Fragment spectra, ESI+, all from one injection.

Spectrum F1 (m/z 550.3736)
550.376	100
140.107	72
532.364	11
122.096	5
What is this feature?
Likely formula C31H51NO7 ([M+H]+, ion C31H52NO7+). Confidence 0.78. Retention time: 5.6 min.
Peak formulas, by exact mass: m/z 122.096 C8H12N+ | m/z 140.107 C8H14NO+ | m/z 532.364 C31H50NO6+ | m/z 550.376 C31H52NO7+ (precursor)

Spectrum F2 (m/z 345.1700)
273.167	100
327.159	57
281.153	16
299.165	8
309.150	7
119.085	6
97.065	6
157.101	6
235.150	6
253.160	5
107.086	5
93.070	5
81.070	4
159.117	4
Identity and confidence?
Ion formula probably C20H25O5+. Retention time: 5.6 min.

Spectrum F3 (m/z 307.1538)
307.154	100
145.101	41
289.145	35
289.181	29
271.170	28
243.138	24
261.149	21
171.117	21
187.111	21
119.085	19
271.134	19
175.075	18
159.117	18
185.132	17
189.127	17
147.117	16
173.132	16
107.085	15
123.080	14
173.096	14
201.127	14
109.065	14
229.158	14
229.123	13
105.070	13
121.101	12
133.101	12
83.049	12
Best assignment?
Likely formula C17H22O5 ([M+H]+, ion C17H23O5+). Confidence 0.76. Retention time: 5.6 min.
Peak formulas, by exact mass: m/z 83.049 C5H7O+ | m/z 105.070 C8H9+ | m/z 107.085 C8H11+ | m/z 109.065 C7H9O+ | m/z 119.085 C9H11+ | m/z 121.101 C9H13+ | m/z 123.080 C8H11O+ | m/z 133.101 C10H13+ | m/z 145.101 C11H13+ | m/z 147.117 C11H15+ | m/z 159.117 C12H15+ | m/z 171.117 C13H15+ | m/z 173.096 C12H13O+ | m/z 173.132 C13H17+ | m/z 175.075 C11H11O2+ | m/z 185.132 C14H17+ | m/z 187.111 C13H15O+ | m/z 189.127 C13H17O+ | m/z 201.127 C14H17O+ | m/z 229.123 C15H17O2+ | m/z 229.158 C16H21O+ | m/z 243.138 C16H19O2+ | m/z 307.154 C17H23O5+ (precursor)

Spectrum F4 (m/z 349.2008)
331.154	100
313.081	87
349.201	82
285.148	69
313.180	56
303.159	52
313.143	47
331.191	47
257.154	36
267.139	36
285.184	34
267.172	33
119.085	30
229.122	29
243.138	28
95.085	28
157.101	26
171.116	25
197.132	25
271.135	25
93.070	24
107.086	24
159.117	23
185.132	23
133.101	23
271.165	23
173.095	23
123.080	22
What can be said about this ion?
Likely formula C20H28O5 ([M+H]+, ion C20H29O5+). Confidence 0.85. Retention time: 5.8 min.
Peak formulas, by exact mass: m/z 93.070 C7H9+ | m/z 95.085 C7H11+ | m/z 107.086 C8H11+ | m/z 119.085 C9H11+ | m/z 123.080 C8H11O+ | m/z 133.101 C10H13+ | m/z 157.101 C12H13+ | m/z 159.117 C12H15+ | m/z 171.116 C13H15+ | m/z 173.095 C12H13O+ | m/z 185.132 C14H17+ | m/z 197.132 C15H17+ | m/z 229.122 C15H17O2+ | m/z 243.138 C16H19O2+ | m/z 257.154 C17H21O2+ | m/z 285.148 C18H21O3+ | m/z 285.184 C19H25O2+ | m/z 303.159 C18H23O4+ | m/z 313.180 C20H25O3+ | m/z 331.191 C20H27O4+ | m/z 349.201 C20H29O5+ (precursor)

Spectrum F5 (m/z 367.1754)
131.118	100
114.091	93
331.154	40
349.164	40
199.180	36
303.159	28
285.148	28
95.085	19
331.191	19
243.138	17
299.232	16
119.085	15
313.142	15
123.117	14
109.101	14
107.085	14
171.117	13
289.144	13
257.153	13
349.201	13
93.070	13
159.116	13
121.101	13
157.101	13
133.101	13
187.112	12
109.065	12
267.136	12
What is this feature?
Likely formula C19H26O7 ([M+H]+, ion C19H27O7+). Confidence 0.78. Retention time: 5.8 min.
Peak formulas, by exact mass: m/z 93.070 C7H9+ | m/z 95.085 C7H11+ | m/z 107.085 C8H11+ | m/z 109.065 C7H9O+ | m/z 109.101 C8H13+ | m/z 119.085 C9H11+ | m/z 121.101 C9H13+ | m/z 123.117 C9H15+ | m/z 133.101 C10H13+ | m/z 157.101 C12H13+ | m/z 159.116 C12H15+ | m/z 171.117 C13H15+ | m/z 187.112 C13H15O+ | m/z 243.138 C16H19O2+ | m/z 257.153 C17H21O2+ | m/z 285.148 C18H21O3+ | m/z 289.144 C17H21O4+ | m/z 303.159 C18H23O4+ | m/z 313.142 C19H21O4+ | m/z 331.154 C19H23O5+ | m/z 349.164 C19H25O6+

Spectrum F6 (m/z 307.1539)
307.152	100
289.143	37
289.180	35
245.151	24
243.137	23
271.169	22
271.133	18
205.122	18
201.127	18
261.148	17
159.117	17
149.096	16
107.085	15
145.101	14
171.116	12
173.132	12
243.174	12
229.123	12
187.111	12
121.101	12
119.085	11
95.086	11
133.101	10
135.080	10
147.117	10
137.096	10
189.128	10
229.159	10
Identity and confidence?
Likely formula C17H22O5 ([M+H]+, ion C17H23O5+). Confidence 0.78. Retention time: 6.1 min.
Peak formulas, by exact mass: m/z 95.086 C7H11+ | m/z 107.085 C8H11+ | m/z 119.085 C9H11+ | m/z 121.101 C9H13+ | m/z 133.101 C10H13+ | m/z 135.080 C9H11O+ | m/z 137.096 C9H13O+ | m/z 145.101 C11H13+ | m/z 147.117 C11H15+ | m/z 149.096 C10H13O+ | m/z 159.117 C12H15+ | m/z 171.116 C13H15+ | m/z 173.132 C13H17+ | m/z 187.111 C13H15O+ | m/z 189.128 C13H17O+ | m/z 201.127 C14H17O+ | m/z 205.122 C13H17O2+ | m/z 229.123 C15H17O2+ | m/z 229.159 C16H21O+ | m/z 243.137 C16H19O2+ | m/z 261.148 C16H21O3+ | m/z 271.133 C17H19O3+ | m/z 289.143 C17H21O4+ | m/z 307.152 C17H23O5+ (precursor)

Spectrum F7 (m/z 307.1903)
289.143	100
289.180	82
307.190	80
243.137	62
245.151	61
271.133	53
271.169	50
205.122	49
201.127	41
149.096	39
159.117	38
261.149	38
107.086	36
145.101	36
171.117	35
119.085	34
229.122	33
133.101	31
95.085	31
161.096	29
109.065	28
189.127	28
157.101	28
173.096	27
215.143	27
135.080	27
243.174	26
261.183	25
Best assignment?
The ion is C18H27O4+. Confidence 1.00. Retention time: 6.1 min.
Peak formulas, by exact mass: m/z 95.085 C7H11+ | m/z 107.086 C8H11+ | m/z 109.065 C7H9O+ | m/z 119.085 C9H11+ | m/z 133.101 C10H13+ | m/z 135.080 C9H11O+ | m/z 145.101 C11H13+ | m/z 149.096 C10H13O+ | m/z 157.101 C12H13+ | m/z 159.117 C12H15+ | m/z 161.096 C11H13O+ | m/z 171.117 C13H15+ | m/z 173.096 C12H13O+ | m/z 189.127 C13H17O+ | m/z 201.127 C14H17O+ | m/z 205.122 C13H17O2+ | m/z 215.143 C15H19O+ | m/z 229.122 C15H17O2+ | m/z 243.137 C16H19O2+ | m/z 243.174 C17H23O+ | m/z 261.149 C16H21O3+ | m/z 271.169 C18H23O2+ | m/z 289.180 C18H25O3+ | m/z 307.190 C18H27O4+ (precursor)

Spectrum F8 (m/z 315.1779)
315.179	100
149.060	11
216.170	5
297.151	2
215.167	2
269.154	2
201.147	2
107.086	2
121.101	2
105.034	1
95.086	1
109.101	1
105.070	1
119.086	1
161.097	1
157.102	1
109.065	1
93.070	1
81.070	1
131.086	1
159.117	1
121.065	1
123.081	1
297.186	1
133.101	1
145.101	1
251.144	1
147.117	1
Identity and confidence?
Likely formula C14H28O6 ([M+Na]+, ion C14H28NaO6+). Another ion of the same compound would help confirm this. Confidence 0.87. Retention time: 6.2 min.
Peak formulas, by exact mass: m/z 81.070 C6H9+ | m/z 93.070 C7H9+ | m/z 95.086 C7H11+ | m/z 105.034 C7H5O+ | m/z 105.070 C8H9+ | m/z 107.086 C8H11+ | m/z 109.065 C7H9O+ | m/z 109.101 C8H13+ | m/z 119.086 C9H11+ | m/z 121.065 C8H9O+ | m/z 121.101 C9H13+ | m/z 123.081 C8H11O+ | m/z 131.086 C10H11+ | m/z 133.101 C10H13+ | m/z 145.101 C11H13+ | m/z 147.117 C11H15+ | m/z 149.060 C9H9O2+ | m/z 157.102 C12H13+ | m/z 159.117 C12H15+ | m/z 161.097 C11H13O+ | m/z 315.179 C14H28NaO6+ (precursor)

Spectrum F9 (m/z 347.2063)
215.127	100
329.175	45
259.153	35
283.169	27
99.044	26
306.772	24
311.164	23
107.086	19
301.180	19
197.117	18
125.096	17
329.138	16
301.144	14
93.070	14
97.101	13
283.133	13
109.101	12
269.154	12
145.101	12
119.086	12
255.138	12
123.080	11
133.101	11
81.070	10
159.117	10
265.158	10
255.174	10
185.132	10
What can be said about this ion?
Likely formula C17H30O7 ([M+H]+, ion C17H31O7+). Confidence 0.75. Retention time: 6.2 min.
Structure candidates for C17H30O7 [M+H]+, most likely first: 1,4,7,10,13-pentaoxacyclodocosane-14,22-dione, O=C1CCCCCCCC(=O)OCCOCCOCCOCCO1: 0.23 | something else: 0.77
Peak formulas, by exact mass: m/z 81.070 C6H9+ | m/z 93.070 C7H9+ | m/z 97.101 C7H13+ | m/z 99.044 C5H7O2+ | m/z 107.086 C8H11+ | m/z 109.101 C8H13+ | m/z 119.086 C9H11+ | m/z 123.080 C8H11O+ | m/z 125.096 C8H13O+ | m/z 133.101 C10H13+ | m/z 145.101 C11H13+ | m/z 159.117 C12H15+ | m/z 185.132 C14H17+ | m/z 197.117 C11H17O3+ | m/z 215.127 C11H19O4+ | m/z 259.153 C13H23O5+

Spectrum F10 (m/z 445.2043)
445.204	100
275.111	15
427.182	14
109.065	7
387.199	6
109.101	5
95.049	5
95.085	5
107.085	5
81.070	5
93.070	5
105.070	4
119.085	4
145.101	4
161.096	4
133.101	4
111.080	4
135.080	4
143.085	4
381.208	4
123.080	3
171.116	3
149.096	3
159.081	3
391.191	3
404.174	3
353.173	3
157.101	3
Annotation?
By mass alone: 171.116 C13H15+, 157.101 C12H13+, 149.096 C10H13O+, 145.101 C11H13+, 143.085 C11H11+, 135.080 C9H11O+, 133.101 C10H13+, 123.080 C8H11O+, 119.085 C9H11+, 111.080 C7H11O+, 109.101 C8H13+, 109.065 C7H9O+, 107.085 C8H11+, 105.070 C8H9+, 95.085 C7H11+, 95.049 C6H7O+, 93.070 C7H9+, 81.070 C6H9+. No confident formula. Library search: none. Retention time: 6.5 min.

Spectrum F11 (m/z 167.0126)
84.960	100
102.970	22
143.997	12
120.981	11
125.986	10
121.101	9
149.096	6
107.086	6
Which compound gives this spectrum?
Likely inorganic or metal-containing ion. Confidence 0.80. Retention time: 6.7 min.

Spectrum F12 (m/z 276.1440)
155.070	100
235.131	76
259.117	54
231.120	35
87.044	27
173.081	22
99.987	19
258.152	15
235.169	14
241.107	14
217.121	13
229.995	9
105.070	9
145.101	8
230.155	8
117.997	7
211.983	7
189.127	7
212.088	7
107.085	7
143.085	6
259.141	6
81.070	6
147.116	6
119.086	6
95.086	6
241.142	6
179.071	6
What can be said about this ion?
Ion formula probably C12H22NO6+. Confidence 0.69. Retention time: 6.9 min.
Peak formulas, by exact mass: m/z 81.070 C6H9+ | m/z 87.044 C4H7O2+ | m/z 95.086 C7H11+ | m/z 105.070 C8H9+ | m/z 107.085 C8H11+ | m/z 119.086 C9H11+ | m/z 143.085 C11H11+ | m/z 145.101 C11H13+ | m/z 147.116 C11H15+ | m/z 155.070 C8H11O3+ | m/z 173.081 C8H13O4+ | m/z 179.071 C10H11O3+ | m/z 241.107 C12H17O5+ | m/z 259.117 C12H19O6+

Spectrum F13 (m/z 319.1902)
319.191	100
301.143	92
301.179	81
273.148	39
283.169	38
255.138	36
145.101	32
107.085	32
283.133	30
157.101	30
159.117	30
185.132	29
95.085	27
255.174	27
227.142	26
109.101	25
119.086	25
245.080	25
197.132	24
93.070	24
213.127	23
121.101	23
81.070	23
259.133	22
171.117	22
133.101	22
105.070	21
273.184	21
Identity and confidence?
The ion is C19H27O4+. Confidence 1.00. Retention time: 7.0 min.
Peak formulas, by exact mass: m/z 81.070 C6H9+ | m/z 93.070 C7H9+ | m/z 95.085 C7H11+ | m/z 105.070 C8H9+ | m/z 107.085 C8H11+ | m/z 109.101 C8H13+ | m/z 119.086 C9H11+ | m/z 121.101 C9H13+ | m/z 133.101 C10H13+ | m/z 145.101 C11H13+ | m/z 157.101 C12H13+ | m/z 159.117 C12H15+ | m/z 171.117 C13H15+ | m/z 185.132 C14H17+ | m/z 197.132 C15H17+ | m/z 213.127 C15H17O+ | m/z 227.142 C16H19O+ | m/z 255.138 C17H19O2+ | m/z 255.174 C18H23O+ | m/z 259.133 C16H19O3+ | m/z 273.148 C17H21O3+ | m/z 273.184 C18H25O2+ | m/z 283.169 C19H23O2+ | m/z 301.179 C19H25O3+ | m/z 319.191 C19H27O4+ (precursor)

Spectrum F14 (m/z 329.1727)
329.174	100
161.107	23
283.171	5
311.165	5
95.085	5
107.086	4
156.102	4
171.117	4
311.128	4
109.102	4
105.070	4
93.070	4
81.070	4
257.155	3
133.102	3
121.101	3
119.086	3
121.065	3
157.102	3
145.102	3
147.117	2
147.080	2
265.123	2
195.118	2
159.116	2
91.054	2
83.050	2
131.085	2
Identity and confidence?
By mass alone: 161.107 C10H13N2+, 159.116 C12H15+, 156.102 C8H14NO2+, 147.117 C11H15+, 147.080 C10H11O+, 145.102 C11H13+, 131.085 C10H11+, 121.101 C9H13+, 121.065 C8H9O+, 119.086 C9H11+, 107.086 C8H11+, 105.070 C8H9+, 95.085 C7H11+, 93.070 C7H9+, 91.054 C7H7+, 83.050 C5H7O+, 81.070 C6H9+. No confident formula. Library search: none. Retention time: 7.1 min.

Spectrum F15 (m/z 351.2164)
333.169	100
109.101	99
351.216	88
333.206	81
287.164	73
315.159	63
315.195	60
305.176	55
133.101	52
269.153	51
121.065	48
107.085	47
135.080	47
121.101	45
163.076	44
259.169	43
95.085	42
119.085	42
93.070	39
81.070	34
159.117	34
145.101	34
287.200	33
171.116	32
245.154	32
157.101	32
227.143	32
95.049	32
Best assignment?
The ion is C20H31O5+. Confidence 1.00. Retention time: 7.3 min.
Peak formulas, by exact mass: m/z 81.070 C6H9+ | m/z 93.070 C7H9+ | m/z 95.049 C6H7O+ | m/z 95.085 C7H11+ | m/z 107.085 C8H11+ | m/z 109.101 C8H13+ | m/z 119.085 C9H11+ | m/z 121.065 C8H9O+ | m/z 121.101 C9H13+ | m/z 133.101 C10H13+ | m/z 135.080 C9H11O+ | m/z 145.101 C11H13+ | m/z 157.101 C12H13+ | m/z 159.117 C12H15+ | m/z 163.076 C10H11O2+ | m/z 171.116 C13H15+ | m/z 245.154 C16H21O2+ | m/z 259.169 C17H23O2+ | m/z 269.153 C18H21O2+ | m/z 287.164 C18H23O3+ | m/z 287.200 C19H27O2+ | m/z 315.195 C20H27O3+ | m/z 333.206 C20H29O4+ | m/z 351.216 C20H31O5+ (precursor)

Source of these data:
Source given for the study: environmental samples
Acquired on: Q Exactive
Preparation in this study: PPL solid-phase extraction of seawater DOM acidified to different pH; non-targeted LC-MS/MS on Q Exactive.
Sample metadata: extract: PPL solid-phase extraction at pH 4; material: seawater dissolved organic matter; treatment: sample pH 4 before extraction; setting: coastal pier, seawater
Title: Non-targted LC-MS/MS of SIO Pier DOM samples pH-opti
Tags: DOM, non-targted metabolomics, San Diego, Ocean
